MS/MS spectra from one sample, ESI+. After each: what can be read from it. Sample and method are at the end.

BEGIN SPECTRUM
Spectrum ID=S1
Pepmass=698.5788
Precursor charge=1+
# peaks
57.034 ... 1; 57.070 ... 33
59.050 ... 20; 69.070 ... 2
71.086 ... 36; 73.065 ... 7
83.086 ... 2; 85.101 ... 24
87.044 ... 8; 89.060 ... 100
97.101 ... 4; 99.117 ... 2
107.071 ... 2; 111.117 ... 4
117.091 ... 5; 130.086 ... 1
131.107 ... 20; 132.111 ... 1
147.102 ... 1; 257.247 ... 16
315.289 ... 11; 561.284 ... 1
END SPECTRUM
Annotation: Peaks explained: 257.247 C16H33O2+, 131.107 C7H15O2+, 85.101 C6H13+, 71.086 C5H11+, 59.050 C3H7O+, 57.070 C4H9+. Tentatively CCCCCCCCCCCCCCOCC(C)OCC(C)OCC(C)OCC(C)OCC(C)OCCOCCOCCOCCO or a related isomer (C37H76O10, [M+NH4]+). Class: Organooxygen compounds. It comes off at 564 s.

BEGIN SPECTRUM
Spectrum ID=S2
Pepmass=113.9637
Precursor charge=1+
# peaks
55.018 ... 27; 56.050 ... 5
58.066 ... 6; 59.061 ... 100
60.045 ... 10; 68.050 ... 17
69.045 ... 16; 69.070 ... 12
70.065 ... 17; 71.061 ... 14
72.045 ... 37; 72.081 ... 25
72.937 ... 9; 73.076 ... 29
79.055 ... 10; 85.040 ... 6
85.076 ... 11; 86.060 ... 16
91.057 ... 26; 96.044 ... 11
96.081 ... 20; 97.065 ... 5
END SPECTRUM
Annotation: Formula: undetermined. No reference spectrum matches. It comes off at 564 s.

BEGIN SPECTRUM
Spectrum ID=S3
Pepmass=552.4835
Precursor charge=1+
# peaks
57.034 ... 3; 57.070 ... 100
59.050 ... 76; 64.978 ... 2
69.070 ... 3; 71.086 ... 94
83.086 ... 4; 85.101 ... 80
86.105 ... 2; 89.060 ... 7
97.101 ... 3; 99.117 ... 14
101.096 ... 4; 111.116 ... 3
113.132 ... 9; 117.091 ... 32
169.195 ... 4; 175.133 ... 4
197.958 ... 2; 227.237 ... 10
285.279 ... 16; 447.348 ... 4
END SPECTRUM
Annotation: Likely formula C30H62O7 ([M+NH4]+, ion C30H66NO7+). It comes off at 565 s.
Structure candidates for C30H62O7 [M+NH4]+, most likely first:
  38% CCCCCCCCCCCCOCC(C)OCC(C)OCC(C)OCC(C)OCC(C)OCC(C)O
  5% CCCCCCCCCCCCCCCOCC(C)OCC(C)OCC(C)OCCOCCOCCO
  57% something else

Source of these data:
Species: Escherichia coli
Mass spectrometer: Q Exactive
Preparation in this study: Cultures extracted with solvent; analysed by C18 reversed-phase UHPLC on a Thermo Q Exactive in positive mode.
Method: C18 RP-UHPLC positive, Q Exactive
Study: cheese cultures - Jan 2018
